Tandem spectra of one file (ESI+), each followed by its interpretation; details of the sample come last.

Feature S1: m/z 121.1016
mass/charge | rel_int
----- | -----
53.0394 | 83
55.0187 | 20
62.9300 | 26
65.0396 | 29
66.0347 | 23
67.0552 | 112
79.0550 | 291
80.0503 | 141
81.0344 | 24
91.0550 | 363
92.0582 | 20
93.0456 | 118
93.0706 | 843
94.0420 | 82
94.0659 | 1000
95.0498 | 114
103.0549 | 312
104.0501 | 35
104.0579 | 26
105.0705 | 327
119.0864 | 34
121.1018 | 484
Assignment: Ion formula C9H13+; adduct and structure open. (p = 0.96). RT 8.2 min.
Peak assignments: 53.0394 = C4H5+ (C5H8 lost); 67.0552 = C5H7+ (C4H6 lost); 79.0550 = C6H7+ (C3H6 lost); 91.0550 = C7H7+ (C2H6 lost); 93.0706 = C7H9+ (C2H4 lost); 105.0705 = C8H9+ (CH4 lost); 121.1018 = C9H13+ precursor

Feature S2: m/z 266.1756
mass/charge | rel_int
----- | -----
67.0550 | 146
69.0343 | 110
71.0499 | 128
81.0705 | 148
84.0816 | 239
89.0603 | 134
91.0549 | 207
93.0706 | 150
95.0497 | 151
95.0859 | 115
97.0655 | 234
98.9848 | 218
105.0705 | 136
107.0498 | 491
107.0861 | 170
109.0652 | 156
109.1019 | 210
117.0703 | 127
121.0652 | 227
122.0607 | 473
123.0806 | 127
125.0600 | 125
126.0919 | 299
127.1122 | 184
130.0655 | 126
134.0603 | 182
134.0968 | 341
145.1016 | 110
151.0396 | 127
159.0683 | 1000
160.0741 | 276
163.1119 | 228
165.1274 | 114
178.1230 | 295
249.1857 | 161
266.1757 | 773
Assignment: Best ion formula, uncertain: C15H24NO3+. (p = 0.86). RT 8.2 min.
Peak assignments: 67.0550 = C5H7+; 69.0343 = C4H5O+; 71.0499 = C4H7O+; 81.0705 = C6H9+; 91.0549 = C7H7+; 93.0706 = C7H9+; 95.0497 = C6H7O+; 95.0859 = C7H11+; 97.0655 = C6H9O+; 105.0705 = C8H9+; 107.0498 = C7H7O+; 107.0861 = C8H11+; 109.0652 = C7H9O+; 109.1019 = C8H13+; 117.0703 = C9H9+; 121.0652 = C8H9O+; 123.0806 = C8H11O+; 125.0600 = C7H9O2+; 127.1122 = C8H15O+; 145.1016 = C11H13+; 151.0396 = C8H7O3+; 163.1119 = C11H15O+; 165.1274 = C11H17O+; 178.1230 = C11H16NO+ (C4H8O2 lost); 266.1757 = C15H24NO3+ precursor

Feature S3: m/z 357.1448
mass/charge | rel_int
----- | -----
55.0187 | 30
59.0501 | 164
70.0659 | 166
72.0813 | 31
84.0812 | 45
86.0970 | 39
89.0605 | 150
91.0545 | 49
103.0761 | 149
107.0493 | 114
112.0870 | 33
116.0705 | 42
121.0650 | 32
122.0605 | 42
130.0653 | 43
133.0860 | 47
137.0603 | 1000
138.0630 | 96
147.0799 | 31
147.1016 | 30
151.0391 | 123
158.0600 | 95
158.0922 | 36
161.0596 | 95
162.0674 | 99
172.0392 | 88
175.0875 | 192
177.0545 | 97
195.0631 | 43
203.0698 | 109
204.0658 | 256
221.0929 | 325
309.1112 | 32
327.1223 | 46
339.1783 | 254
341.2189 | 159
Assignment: Tentatively COc1cc(CNC(Cc2c[nH]c3ccc(O)cc23)C(=O)O)ccc1O (C19H20N2O5, [M+H]+). (p = 0.65). RT 8.2 min.
Peak assignments: 59.0501 = C3H7O+; 70.0659 = C4H8N+; 84.0812 = C5H10N+; 91.0545 = C7H7+; 103.0761 = C5H11O2+; 107.0493 = C7H7O+; 116.0705 = C5H10NO2+; 122.0605 = C7H8NO+; 130.0653 = C9H8N+; 137.0603 = C8H9O2+; 151.0391 = C8H7O3+; 158.0600 = C10H8NO+; 175.0875 = C10H11N2O+; 204.0658 = C11H10NO3+; 221.0929 = C11H13N2O3+
Chance of each structure for C19H20N2O5 [M+H]+: COc1cc(CNC(Cc2c[nH]c3ccc(O)cc23)C(=O)O)ccc1O 0.65; other 0.35

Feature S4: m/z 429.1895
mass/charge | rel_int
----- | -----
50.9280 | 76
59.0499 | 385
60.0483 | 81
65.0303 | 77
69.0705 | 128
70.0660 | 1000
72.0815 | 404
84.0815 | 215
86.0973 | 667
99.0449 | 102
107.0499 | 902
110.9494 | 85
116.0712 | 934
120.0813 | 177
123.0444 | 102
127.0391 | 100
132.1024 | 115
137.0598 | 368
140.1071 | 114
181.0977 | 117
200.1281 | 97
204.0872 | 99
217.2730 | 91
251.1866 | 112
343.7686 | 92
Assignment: Fragments with one fitting formula: 132.1024 C6H14NO2+, 123.0444 C7H7O2+, 120.0813 C8H10N+, 116.0712 C5H10NO2+, 107.0499 C7H7O+, 99.0449 C5H7O2+, 86.0973 C5H12N+, 84.0815 C5H10N+, 72.0815 C4H10N+, 69.0705 C5H9+, 59.0499 C3H7O+. No formula scored well. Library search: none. RT 8.2 min.

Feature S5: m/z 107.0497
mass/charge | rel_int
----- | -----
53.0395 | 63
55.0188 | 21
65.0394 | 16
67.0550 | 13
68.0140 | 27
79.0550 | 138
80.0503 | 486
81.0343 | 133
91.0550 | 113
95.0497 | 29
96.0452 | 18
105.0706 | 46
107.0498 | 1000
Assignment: Ion formula C7H7O+; adduct and structure open. May be an in-source fragment. RT 8.2 min.

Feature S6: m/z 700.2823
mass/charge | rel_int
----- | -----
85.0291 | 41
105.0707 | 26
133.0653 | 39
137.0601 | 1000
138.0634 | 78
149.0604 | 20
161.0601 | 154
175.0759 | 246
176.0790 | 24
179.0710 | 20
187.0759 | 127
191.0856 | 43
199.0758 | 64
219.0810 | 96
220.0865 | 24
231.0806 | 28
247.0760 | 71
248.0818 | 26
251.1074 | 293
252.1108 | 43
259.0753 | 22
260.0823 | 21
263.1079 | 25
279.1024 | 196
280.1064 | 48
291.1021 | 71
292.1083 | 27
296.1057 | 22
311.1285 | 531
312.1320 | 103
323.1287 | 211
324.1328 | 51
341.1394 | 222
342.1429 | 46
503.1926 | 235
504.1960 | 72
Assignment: Tentatively COc1cc(C2Oc3c(OC)cc(C=CCOC4OC(CO)C(O)C(O)C4O)cc3C2CO)ccc1OC1OC(CO)C(O)C(O)C1O or a related isomer (C32H42O16, [M+NH4]+). Class: 2-arylbenzofuran flavonoids. (p = 0.52). RT 8.2 min.
Peak assignments: 85.0291 = C4H5O2+; 137.0601 = C8H9O2+; 161.0601 = C10H9O2+; 175.0759 = C11H11O2+; 187.0759 = C12H11O2+; 191.0856 = C15H11+; 199.0758 = C13H11O2+; 219.0810 = C16H11O+; 247.0760 = C17H11O2+; 251.1074 = C17H15O2+; 279.1024 = C18H15O3+; 323.1287 = C20H19O4+; 341.1394 = C20H21O5+; 503.1926 = C26H31O10+

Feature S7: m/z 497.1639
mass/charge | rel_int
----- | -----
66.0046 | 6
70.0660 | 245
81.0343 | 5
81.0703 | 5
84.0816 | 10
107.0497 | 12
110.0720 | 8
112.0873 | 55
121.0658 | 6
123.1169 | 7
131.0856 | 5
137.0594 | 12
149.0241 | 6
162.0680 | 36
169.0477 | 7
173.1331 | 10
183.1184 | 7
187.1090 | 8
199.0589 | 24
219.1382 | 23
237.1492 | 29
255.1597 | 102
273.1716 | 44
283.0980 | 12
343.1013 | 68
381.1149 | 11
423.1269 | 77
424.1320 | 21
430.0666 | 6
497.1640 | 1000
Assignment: Fragments with one fitting formula: 112.0873 C5H10N3+, 70.0660 C4H8N+. No formula scored well. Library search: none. RT 8.2 min.

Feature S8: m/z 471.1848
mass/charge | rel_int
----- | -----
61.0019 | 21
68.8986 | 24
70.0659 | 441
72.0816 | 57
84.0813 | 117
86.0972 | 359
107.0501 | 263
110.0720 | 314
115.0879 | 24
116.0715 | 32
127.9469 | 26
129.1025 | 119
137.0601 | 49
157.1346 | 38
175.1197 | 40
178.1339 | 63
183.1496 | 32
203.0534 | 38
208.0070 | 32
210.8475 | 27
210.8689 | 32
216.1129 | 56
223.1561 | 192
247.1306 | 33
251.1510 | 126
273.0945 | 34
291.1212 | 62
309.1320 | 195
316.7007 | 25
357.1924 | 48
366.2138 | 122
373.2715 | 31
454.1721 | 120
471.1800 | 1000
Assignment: Mass differences fit C6H10O5 to 309.1320, C6H12O6 to 291.1212. Fragments with one fitting formula: 157.1346 C8H17N2O+, 116.0715 C5H10NO2+, 110.0720 C5H8N3+, 107.0501 C7H7O+, 86.0972 C5H12N+, 84.0813 C5H10N+, 72.0816 C4H10N+, 70.0659 C4H8N+. No formula scored well. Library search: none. RT 8.2 min.

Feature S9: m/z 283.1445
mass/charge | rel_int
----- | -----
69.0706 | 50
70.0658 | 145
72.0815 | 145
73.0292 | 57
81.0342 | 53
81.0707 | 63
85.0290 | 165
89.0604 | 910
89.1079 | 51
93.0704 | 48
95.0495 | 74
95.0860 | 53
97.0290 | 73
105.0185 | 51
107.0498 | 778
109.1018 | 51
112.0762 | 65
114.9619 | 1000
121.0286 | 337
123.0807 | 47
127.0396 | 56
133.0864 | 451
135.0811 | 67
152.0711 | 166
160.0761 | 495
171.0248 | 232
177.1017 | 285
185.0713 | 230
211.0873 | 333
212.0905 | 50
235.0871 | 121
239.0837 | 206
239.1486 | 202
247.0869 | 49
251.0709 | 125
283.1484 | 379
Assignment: Ion C17H19N2O2+, likely [M+H]+ of C17H18N2O2; structure open. This scan alone may not settle the call. (p = 0.91). RT 8.2 min.
Peak assignments: 69.0706 = C5H9+; 70.0658 = C4H8N+; 72.0815 = C4H10N+; 73.0292 = C3H5O2+; 81.0342 = C5H5O+; 81.0707 = C6H9+; 85.0290 = C4H5O2+; 93.0704 = C7H9+; 95.0495 = C6H7O+; 95.0860 = C7H11+; 97.0290 = C5H5O2+; 107.0498 = C7H7O+; 109.1018 = C8H13+; 112.0762 = C6H10NO+; 121.0286 = C7H5O2+; 123.0807 = C8H11O+; 135.0811 = C9H11O+; 152.0711 = C8H10NO2+; 160.0761 = C10H10NO+; 185.0713 = C11H9N2O+ (C6H10O lost); 211.0873 = C13H11N2O+ (C4H8O lost); 235.0871 = C15H11N2O+ (C2H8O lost); 239.0837 = C14H11N2O2+ (C3H8 lost); 283.1484 = C17H19N2O2+ precursor
Chance of each structure for C17H18N2O2 [M+H]+: Oc1ccc(CNCCc2c[nH]c3ccc(O)cc23)cc1 (in silico) 0.13; other 0.87

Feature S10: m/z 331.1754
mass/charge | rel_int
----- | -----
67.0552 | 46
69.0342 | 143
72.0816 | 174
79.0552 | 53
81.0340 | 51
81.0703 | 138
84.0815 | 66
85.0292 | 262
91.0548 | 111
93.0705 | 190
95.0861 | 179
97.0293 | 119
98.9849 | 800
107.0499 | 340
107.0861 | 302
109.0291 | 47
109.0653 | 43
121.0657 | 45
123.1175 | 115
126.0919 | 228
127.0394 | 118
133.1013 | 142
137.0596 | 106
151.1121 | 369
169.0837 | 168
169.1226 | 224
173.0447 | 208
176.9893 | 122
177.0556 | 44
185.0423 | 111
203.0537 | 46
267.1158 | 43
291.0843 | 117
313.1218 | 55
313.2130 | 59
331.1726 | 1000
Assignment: Ion C16H27O7+, likely [M+H]+ of C16H26O7; structure open. (p = 0.78). RT 8.2 min.
Peak assignments: 67.0552 = C5H7+; 69.0342 = C4H5O+; 79.0552 = C6H7+; 81.0340 = C5H5O+; 81.0703 = C6H9+; 85.0292 = C4H5O2+; 91.0548 = C7H7+; 93.0705 = C7H9+; 95.0861 = C7H11+; 97.0293 = C5H5O2+; 107.0499 = C7H7O+; 107.0861 = C8H11+; 109.0291 = C6H5O2+; 109.0653 = C7H9O+; 121.0657 = C8H9O+; 123.1175 = C9H15+; 127.0394 = C6H7O3+; 133.1013 = C10H13+; 137.0596 = C8H9O2+; 151.1121 = C10H15O+; 169.1226 = C10H17O2+; 173.0447 = C7H9O5+; 177.0556 = C10H9O3+

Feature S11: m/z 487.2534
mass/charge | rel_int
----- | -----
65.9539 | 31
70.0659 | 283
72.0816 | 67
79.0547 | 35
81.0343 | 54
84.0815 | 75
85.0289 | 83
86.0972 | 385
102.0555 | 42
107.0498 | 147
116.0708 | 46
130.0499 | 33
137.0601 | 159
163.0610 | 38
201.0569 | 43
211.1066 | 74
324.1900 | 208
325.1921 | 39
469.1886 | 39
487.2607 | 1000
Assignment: Fragments with one fitting formula: 163.0610 C6H11O5+, 116.0708 C5H10NO2+, 107.0498 C7H7O+, 102.0555 C4H8NO2+, 86.0972 C5H12N+, 85.0289 C4H5O2+, 84.0815 C5H10N+, 81.0343 C5H5O+, 79.0547 C6H7+, 72.0816 C4H10N+, 70.0659 C4H8N+. No formula scored well. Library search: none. RT 8.2 min.

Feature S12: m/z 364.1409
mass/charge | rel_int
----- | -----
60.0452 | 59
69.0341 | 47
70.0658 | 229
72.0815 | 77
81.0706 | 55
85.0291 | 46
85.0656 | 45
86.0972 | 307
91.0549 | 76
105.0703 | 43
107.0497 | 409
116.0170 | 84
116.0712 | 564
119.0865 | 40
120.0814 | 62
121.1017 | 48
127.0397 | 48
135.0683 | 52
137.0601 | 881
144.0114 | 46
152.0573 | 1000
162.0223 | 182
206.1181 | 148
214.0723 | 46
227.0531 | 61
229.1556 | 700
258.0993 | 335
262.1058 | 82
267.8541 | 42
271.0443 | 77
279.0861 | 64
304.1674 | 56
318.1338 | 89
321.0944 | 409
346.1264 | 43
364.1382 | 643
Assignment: Fragments with one fitting formula: 120.0814 C8H10N+, 116.0712 C5H10NO2+, 107.0497 C7H7O+, 91.0549 C7H7+, 86.0972 C5H12N+, 81.0706 C6H9+, 72.0815 C4H10N+, 70.0658 C4H8N+, 60.0452 C2H6NO+. No formula scored well. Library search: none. RT 8.2 min.

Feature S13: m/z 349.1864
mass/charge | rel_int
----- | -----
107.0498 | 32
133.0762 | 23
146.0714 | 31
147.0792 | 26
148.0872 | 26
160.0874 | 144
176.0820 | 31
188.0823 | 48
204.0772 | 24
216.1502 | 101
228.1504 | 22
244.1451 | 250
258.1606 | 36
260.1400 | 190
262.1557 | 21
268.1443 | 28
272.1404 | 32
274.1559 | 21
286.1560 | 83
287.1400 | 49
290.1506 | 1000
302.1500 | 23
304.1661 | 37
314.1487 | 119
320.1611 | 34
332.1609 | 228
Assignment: Best ion formula, uncertain: C16H29O8+. This ion alone may not settle the call. Much of the strong signal is not assigned to this ion. RT 8.2 min.

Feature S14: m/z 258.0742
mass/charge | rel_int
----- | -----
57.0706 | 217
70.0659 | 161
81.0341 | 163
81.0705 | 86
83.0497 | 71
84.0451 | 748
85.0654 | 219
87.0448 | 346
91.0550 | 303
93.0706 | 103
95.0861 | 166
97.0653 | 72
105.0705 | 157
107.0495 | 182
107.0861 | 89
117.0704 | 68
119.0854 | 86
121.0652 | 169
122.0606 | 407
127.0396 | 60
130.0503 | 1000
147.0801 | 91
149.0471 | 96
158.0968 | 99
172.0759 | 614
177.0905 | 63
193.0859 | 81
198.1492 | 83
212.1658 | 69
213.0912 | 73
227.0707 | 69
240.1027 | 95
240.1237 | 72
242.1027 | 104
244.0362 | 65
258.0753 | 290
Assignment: Fragments with one fitting formula: 149.0471 C6H5N4O+, 130.0503 C5H8NO3+, 127.0396 C6H7O3+, 122.0606 C7H8NO+, 121.0652 C8H9O+, 117.0704 C9H9+, 107.0861 C8H11+, 107.0495 C7H7O+, 105.0705 C8H9+, 97.0653 C6H9O+, 95.0861 C7H11+, 93.0706 C7H9+, 91.0550 C7H7+, 87.0448 C4H7O2+, 85.0654 C5H9O+, 84.0451 C4H6NO+, 83.0497 C5H7O+, 81.0705 C6H9+, 81.0341 C5H5O+, 70.0659 C4H8N+, 57.0706 C4H9+. No formula scored well. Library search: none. RT 8.2 min.

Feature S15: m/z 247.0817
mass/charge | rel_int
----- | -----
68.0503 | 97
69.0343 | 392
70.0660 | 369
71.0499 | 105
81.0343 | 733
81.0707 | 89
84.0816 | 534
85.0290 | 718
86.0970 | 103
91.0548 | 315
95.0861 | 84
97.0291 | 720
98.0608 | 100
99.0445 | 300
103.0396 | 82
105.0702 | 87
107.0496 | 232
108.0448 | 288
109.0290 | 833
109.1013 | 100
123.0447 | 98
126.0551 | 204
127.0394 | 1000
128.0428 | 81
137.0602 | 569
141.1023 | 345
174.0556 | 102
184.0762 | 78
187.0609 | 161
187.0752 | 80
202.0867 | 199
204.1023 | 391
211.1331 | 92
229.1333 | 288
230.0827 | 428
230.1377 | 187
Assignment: Mass differences fit C2H4O2 to 187.0609, C6H10O5 to 85.0290, C6H8O6 to 71.0499. Fragments with one fitting formula: 127.0394 C6H7O3+, 123.0447 C7H7O2+, 109.0290 C6H5O2+, 108.0448 C6H6NO+, 107.0496 C7H7O+, 103.0396 C4H7O3+, 99.0445 C5H7O2+, 98.0608 C5H8NO+, 97.0291 C5H5O2+, 85.0290 C4H5O2+, 84.0816 C5H10N+, 81.0707 C6H9+, 81.0343 C5H5O+, 71.0499 C4H7O+, 70.0660 C4H8N+, 69.0343 C4H5O+, 68.0503 C4H6N+. No formula scored well. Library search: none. RT 8.2 min.

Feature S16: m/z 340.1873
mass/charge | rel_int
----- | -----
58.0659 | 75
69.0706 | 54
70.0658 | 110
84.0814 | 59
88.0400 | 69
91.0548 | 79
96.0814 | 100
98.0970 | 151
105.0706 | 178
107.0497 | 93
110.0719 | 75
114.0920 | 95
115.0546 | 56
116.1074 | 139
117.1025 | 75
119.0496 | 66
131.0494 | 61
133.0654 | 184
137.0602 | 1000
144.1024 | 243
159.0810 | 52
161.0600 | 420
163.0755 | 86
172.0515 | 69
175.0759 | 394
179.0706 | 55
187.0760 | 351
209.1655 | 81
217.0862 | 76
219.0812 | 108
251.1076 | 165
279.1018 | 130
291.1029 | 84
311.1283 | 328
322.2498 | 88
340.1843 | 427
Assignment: Fragments with one fitting formula: 159.0810 C11H11O+, 144.1024 C7H14NO2+, 119.0496 C8H7O+, 117.1025 C5H13N2O+, 116.1074 C6H14NO+, 115.0546 C9H7+, 114.0920 C6H12NO+, 110.0719 C5H8N3+, 107.0497 C7H7O+, 105.0706 C8H9+, 98.0970 C6H12N+, 96.0814 C6H10N+, 91.0548 C7H7+, 88.0400 C3H6NO2+, 84.0814 C5H10N+, 70.0658 C4H8N+, 69.0706 C5H9+, 58.0659 C3H8N+. No formula scored well. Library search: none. RT 8.2 min.

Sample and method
Organism or sample type: Cyrtopodium glutiniferum
Acquired on: Q Exactive Plus
Preparation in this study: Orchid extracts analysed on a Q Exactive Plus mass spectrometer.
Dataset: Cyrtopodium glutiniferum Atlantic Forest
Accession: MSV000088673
